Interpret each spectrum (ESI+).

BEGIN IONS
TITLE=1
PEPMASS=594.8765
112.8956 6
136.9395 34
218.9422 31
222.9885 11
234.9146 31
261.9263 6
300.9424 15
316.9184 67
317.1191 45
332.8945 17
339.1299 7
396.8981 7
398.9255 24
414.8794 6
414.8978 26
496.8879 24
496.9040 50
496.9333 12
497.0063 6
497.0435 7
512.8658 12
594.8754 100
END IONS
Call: Likely inorganic or metal-containing ion. tR 0.5 min.

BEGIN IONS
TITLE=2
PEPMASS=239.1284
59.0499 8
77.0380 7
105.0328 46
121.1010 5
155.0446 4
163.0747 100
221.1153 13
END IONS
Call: Candidate ion formulas, none certain: C13H19O4+ (54% of fragment height). The first would be C13H18O4 as [M+H]+. Assuming C13H19O4+: main product ions: 163.0747 C10H11O2+, 121.1010 C9H13+, 105.0328 C7H5O+, 77.0380 C6H5+, 59.0499 C3H7O+. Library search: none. tR 0.5 min.

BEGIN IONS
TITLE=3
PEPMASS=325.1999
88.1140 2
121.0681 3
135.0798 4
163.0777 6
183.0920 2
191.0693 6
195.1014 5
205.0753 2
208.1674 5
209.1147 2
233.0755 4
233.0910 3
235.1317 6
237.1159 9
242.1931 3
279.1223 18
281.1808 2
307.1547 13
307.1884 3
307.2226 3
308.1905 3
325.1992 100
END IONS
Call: Mass differences fit H2O to 307.1884. No confident formula. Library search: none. tR 0.5 min.

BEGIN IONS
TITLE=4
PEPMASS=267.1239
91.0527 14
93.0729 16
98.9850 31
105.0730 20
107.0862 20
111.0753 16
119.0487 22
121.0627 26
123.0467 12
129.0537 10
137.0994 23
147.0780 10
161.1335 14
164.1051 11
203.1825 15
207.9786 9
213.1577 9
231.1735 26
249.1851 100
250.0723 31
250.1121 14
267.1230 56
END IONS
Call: Ion formula probably C14H19O5+. This scan alone may not settle the call. tR 0.6 min.

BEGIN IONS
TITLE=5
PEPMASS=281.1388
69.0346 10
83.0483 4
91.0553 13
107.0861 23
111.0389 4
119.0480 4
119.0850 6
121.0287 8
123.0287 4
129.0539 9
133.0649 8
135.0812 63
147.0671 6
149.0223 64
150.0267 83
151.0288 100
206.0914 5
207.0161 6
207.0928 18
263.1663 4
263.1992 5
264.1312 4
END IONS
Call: C15H21O5+; most likely C15H20O5 as [M+H]+. No structure assigned. tR 0.5 min.

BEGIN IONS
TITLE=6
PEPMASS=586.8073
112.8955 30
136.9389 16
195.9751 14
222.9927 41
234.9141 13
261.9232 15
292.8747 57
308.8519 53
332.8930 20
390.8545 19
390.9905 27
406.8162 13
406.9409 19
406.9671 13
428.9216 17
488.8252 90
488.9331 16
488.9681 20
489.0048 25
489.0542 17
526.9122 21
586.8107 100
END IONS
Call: Likely inorganic or metal-containing ion. This scan alone may not settle the call. tR 0.4 min.

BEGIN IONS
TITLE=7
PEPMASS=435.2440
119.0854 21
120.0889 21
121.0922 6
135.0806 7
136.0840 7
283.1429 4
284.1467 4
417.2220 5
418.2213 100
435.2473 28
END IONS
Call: By mass alone: 119.0854 C9H11+. Candidate ion formulas, none certain: C18H35N4O8+ (76% of fragment height); C21H36N2NaO6+ (82% of fragment height). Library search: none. tR 0.7 min.

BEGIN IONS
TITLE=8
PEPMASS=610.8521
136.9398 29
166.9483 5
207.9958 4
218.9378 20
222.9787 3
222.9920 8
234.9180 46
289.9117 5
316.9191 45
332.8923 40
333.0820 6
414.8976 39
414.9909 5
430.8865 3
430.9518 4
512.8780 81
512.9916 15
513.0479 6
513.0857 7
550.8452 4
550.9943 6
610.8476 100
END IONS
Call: Likely inorganic or metal-containing ion. tR 0.5 min.

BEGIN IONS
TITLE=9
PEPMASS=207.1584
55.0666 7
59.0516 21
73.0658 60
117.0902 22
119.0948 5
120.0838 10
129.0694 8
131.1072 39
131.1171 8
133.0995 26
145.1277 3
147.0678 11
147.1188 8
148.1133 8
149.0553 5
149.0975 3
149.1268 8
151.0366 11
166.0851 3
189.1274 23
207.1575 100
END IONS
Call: Ion formula probably C10H23O4+. tR 0.5 min.

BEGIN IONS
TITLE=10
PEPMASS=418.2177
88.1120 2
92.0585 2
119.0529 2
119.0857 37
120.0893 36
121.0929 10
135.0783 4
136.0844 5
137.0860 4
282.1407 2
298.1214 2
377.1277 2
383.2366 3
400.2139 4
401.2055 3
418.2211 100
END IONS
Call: By mass alone: 119.0857 C9H11+. Candidate ion formulas, none certain: C18H32N3O8+ (56% of fragment height); C22H32N3O3S+ (62% of fragment height). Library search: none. tR 0.6 min.

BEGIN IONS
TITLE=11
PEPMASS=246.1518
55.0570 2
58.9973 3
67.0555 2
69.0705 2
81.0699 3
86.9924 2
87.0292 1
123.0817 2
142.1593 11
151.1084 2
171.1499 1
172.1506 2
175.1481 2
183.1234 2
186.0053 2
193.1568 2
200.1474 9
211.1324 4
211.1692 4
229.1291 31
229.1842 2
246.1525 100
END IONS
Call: Ion formula probably C12H24NO2S+. tR 0.5 min.

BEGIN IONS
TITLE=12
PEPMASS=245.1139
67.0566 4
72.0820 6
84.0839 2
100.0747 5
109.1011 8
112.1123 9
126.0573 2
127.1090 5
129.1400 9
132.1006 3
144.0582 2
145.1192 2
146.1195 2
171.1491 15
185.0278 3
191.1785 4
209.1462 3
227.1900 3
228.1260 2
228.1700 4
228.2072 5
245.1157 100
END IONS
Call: By mass alone: 112.1123 C7H14N+, 109.1011 C8H13+. No confident formula. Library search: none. tR 0.5 min.

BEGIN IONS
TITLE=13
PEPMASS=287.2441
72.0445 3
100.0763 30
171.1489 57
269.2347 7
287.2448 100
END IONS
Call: [M+H]+ of C14H30N4O2, probably N1,N12-Diacetylspermine, CC(=O)NCCCNCCCCNCCCNC(C)=O. Class: Carboximidic acids and derivatives. tR 0.5 min.
Peak assignments: 287.2448 C14H31N4O2+ (precursor); 269.2347 C14H29N4O+ loss of H2O; 171.1489 C9H19N2O+; 100.0763 C5H10NO+; 72.0445 C3H6NO+
Structure candidates for C14H30N4O2 [M+H]+, most likely first: N1,N12-Diacetylspermine, CC(=O)NCCCNCCCCNCCCNC(C)=O: 72%; none of these: 28%

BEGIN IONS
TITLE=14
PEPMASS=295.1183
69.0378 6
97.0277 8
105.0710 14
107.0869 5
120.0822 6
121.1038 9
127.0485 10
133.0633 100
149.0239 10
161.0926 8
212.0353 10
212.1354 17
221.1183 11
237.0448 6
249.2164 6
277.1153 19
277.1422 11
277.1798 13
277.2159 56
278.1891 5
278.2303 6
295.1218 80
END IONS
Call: Mass differences fit C2H2O3 to 221.1183. By mass alone: 105.0710 C8H9+. No confident formula. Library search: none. tR 0.6 min.

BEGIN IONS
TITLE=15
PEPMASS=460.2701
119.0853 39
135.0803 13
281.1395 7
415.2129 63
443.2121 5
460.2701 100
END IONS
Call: Ion formula probably C26H38NO6+. tR 0.6 min.
Peak assignments: 460.2701 C26H38NO6+ (precursor); 415.2129 C24H31O6+ loss of C2H7N; 281.1395 C15H21O5+; 135.0803 C9H11O+; 119.0853 C9H11+

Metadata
Sample origin: Homo sapiens
Strain: HuH-7_Lok
Treatment: BSA-oleate
Material: HuH-7_Lok liver cell line cells
Genotype: PNPLA3 I148M variant overexpression
Dose: 200 µM oleate for 24 h
Medium: delipidated serum DMEM
Project: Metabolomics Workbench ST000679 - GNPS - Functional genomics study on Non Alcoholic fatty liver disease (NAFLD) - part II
Keywords: Metabolomics Workbench, ST000679, MS analysis
